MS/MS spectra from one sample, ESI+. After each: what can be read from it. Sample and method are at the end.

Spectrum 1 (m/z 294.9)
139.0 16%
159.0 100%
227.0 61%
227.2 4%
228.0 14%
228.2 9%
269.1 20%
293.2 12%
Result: Likely inorganic or metal-containing ion. (p = 0.80). Observed at 2805 s.

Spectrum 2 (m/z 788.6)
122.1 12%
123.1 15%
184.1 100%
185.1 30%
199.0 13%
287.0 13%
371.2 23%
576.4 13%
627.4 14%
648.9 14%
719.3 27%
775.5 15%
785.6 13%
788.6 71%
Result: Ion C44H87NO8P+, likely [M+H]+ of C44H86NO8P; structure open. Observed at 2775 s.

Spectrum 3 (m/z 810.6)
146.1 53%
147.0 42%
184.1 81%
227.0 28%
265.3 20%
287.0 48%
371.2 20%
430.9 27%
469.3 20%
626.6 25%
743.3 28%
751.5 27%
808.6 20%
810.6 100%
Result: Ion C46H85NO8P+, likely [M+H]+ of C46H84NO8P; structure open. Observed at 2800 s.

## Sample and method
Instrument: maXis
This injection: dose: 2 mg per 100 uL; material: plant feed; run type: medium control
Title: Autism MIA mouse model 20140808
Accession: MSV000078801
